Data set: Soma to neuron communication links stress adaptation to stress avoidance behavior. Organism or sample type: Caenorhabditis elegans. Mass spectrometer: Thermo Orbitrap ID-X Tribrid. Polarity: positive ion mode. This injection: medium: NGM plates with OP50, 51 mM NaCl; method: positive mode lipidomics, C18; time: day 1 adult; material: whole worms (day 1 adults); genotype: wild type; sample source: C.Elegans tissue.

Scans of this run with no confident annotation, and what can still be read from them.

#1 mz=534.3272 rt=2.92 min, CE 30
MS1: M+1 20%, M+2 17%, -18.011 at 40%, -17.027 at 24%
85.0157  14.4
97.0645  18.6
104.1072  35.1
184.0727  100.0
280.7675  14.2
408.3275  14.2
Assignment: By mass alone: 104.1072 C5H14NO+, 97.0645 C6H9O+. Often a marker: 104.1072 (choline); isomers are possible.

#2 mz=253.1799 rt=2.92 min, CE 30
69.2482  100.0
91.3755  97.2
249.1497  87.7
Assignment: The ion is C15H25O3+. This scan alone may not settle the call. Much of the strong signal is not assigned to this ion. The spectrum may be mixed.

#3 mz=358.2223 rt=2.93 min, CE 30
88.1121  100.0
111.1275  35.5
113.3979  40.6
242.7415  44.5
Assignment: Best ion formula, uncertain: C18H32NO6+. This ion alone may not settle the call. Much of the strong signal is not assigned to this ion. The spectrum may be mixed.

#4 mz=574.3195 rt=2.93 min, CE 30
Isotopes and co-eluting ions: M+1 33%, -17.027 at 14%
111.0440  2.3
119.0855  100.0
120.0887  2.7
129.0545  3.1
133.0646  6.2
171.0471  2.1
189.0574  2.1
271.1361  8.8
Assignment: Ranked ion formulas (unconfirmed): C32H48NO6S+ (score 0.81, explains 93%). Under C32H48NO6S+: fragments: 271.1361 C14H23O3S+, 133.0646 C9H9O+, 119.0855 C9H11+.

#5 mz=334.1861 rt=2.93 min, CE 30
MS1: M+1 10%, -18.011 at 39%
69.0698  24.7 C5H9+
73.9081  20.4
94.0785  21.1
97.0647  100.0 C6H9O+
99.0440  43.1 C5H7O2+
101.0597  59.6 C5H9O2+
109.0652  25.5 C7H9O+
111.0804  29.2 C7H11O+
113.0595  60.7 C6H9O2+
123.0809  41.1 C8H11O+
131.0704  30.0 C6H11O3+
149.0611  25.6
169.0868  22.5
219.0961  24.8
285.8022  30.3
Assignment: C15H28NO7+; most likely C15H24O7 as [M+NH4]+. No structure assigned.

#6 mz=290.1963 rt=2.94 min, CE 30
77.1127  22.3
86.0083  19.1
111.0439  23.0 C6H7O2+
127.0753  31.8 C7H11O2+
139.1119  30.9 C9H15O+
169.0853  100.0
185.1166  29.8 C10H17O3+
190.7855  22.1
227.1280  56.5 C12H19O4+
Assignment: Best ion formula, uncertain: C14H28NO5+. The spectrum may be mixed.

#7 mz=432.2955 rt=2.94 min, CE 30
60.9740  17.2
88.1119  100.0 C5H14N+
97.0646  24.3 C6H9O+
106.1069  14.3
119.0857  36.9 C9H11+
143.8981  20.1
219.1338  17.4
Assignment: Best ion formula, uncertain: C22H42NO7+. This scan alone may not settle the call. The spectrum may be mixed.

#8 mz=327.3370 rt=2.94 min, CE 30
72.0808  33.9 C4H10N+
88.1117  39.5 C5H14N+
137.1325  53.9 C10H17+
155.1426  51.3 C10H19O+
310.3094  100.0 C20H40NO+
327.3368  55.2 C20H43N2O+ (precursor)
Assignment: C20H43N2O+; most likely C20H42N2O as [M+H]+. No structure assigned. The spectrum may be mixed.
Ranked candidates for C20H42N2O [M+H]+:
  palmitoylputrescine, CCCCCCCCCCCCCCCC(=O)NCCCCN: 16%
  other: 84%

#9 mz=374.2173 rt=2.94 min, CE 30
74.0963  69.4 C4H12N+
79.9385  53.2
88.1118  100.0 C5H14N+
115.0764  54.1
349.1877  52.1
Assignment: Best ion formula, uncertain: C18H32NO7+. This scan alone may not settle the call. The spectrum may be mixed.

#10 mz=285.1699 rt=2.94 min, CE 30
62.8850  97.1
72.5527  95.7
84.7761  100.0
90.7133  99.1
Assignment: The ion is C15H25O5+. This scan alone may not settle the call. Much of the strong signal is not assigned to this ion. The spectrum may be mixed.

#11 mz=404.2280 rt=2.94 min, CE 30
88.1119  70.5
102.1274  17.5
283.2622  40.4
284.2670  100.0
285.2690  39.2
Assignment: By mass alone: 102.1274 C6H16N+, 88.1119 C5H14N+. The spectrum may be mixed.

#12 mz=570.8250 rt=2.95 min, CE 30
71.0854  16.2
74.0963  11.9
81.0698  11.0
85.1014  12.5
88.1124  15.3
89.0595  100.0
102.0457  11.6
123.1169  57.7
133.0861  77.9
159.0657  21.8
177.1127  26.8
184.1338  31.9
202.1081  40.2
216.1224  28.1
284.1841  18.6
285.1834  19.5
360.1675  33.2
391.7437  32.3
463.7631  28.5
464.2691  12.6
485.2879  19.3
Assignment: By mass alone: 133.0861 C6H13O3+, 123.1169 C9H15+, 89.0595 C4H9O2+, 85.1014 C6H13+, 81.0698 C6H9+, 74.0963 C4H12N+, 71.0854 C5H11+. Often a marker: 133.0861 (polyethylene glycol unit), 89.0595 (polyethylene glycol unit); isomers are possible. The spectrum may be mixed.

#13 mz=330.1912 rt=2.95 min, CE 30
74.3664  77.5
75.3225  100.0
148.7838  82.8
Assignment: Best ion formula, uncertain: C16H28NO6+. This scan alone may not settle the call. Much of the strong signal is not assigned to this ion. The spectrum may be mixed.

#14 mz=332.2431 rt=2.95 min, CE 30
88.1118  100.0 C5H14N+
169.0863  64.6 C9H13O3+
206.9405  52.8
254.2489  49.1
313.9822  46.3
Assignment: Best ion formula, uncertain: C17H34NO5+. The spectrum may be mixed.

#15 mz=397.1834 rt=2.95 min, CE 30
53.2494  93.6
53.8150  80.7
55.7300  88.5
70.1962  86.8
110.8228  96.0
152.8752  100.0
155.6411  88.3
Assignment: Best ion formula, uncertain: C18H30NaO8+. This ion alone may not settle the call. Much of the strong signal is not assigned to this ion. The spectrum may be mixed.

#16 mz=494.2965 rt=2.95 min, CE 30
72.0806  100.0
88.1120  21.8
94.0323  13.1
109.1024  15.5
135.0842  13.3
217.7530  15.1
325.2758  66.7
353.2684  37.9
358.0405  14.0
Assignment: By mass alone: 88.1120 C5H14N+, 72.0806 C4H10N+. The spectrum may be mixed.

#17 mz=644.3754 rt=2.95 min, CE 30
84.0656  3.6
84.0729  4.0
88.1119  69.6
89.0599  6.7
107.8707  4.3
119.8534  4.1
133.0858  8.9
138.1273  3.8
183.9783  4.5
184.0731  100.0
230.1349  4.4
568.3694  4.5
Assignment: By mass alone: 133.0858 C6H13O3+, 89.0599 C4H9O2+, 88.1119 C5H14N+. The spectrum may be mixed.

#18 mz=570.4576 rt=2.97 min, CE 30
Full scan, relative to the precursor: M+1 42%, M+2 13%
88.1121  17.8
89.0594  100.0 C4H9O2+
123.1167  39.3 C9H15+
133.0854  96.8 C6H13O3+
177.1121  31.9 C8H17O4+
202.1077  33.7 C9H16NO4+
216.1236  28.7 C10H18NO4+
285.1852  15.6 C19H25O2+
360.1604  22.7
371.2235  16.7
391.7413  15.8
463.7665  17.0
485.2873  15.6
Assignment: The ion is C29H64NO9+. Class: Organooxygen compounds. This scan alone may not settle the call.

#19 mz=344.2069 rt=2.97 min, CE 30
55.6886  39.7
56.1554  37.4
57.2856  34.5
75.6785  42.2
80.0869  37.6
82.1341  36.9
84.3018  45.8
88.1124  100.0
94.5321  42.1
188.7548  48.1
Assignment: Best ion formula, uncertain: C17H30NO6+. This ion alone may not settle the call. Much of the strong signal is not assigned to this ion. The spectrum may be mixed.

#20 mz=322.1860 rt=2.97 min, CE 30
57.0695  4.3 C4H9+
62.0599  100.0 C2H8NO+
67.0540  5.8 C5H7+
81.0698  7.9 C6H9+
93.0693  6.0 C7H9+
95.0854  12.1 C7H11+
107.0855  4.6 C8H11+
109.1011  6.5 C8H13+
111.0801  5.6 C7H11O+
121.1008  9.4 C9H13+
163.1487  7.3 C12H19+
177.1646  6.1
219.2113  4.4
243.2117  9.8
261.2210  8.6
Assignment: Best ion formula, uncertain: C14H28NO7+. The spectrum may be mixed.

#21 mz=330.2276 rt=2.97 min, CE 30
58.9706  59.4
74.0962  64.1 C4H12N+
88.1116  100.0 C5H14N+
123.0800  58.9 C8H11O+
176.8064  55.1
226.0009  62.0
Assignment: Best ion formula, uncertain: C17H32NO5+. The spectrum may be mixed.

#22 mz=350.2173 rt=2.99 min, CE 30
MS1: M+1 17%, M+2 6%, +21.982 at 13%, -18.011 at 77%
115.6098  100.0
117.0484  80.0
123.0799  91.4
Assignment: Best ion formula, uncertain: C16H32NO7+. This scan alone may not settle the call. Much of the strong signal is not assigned to this ion.
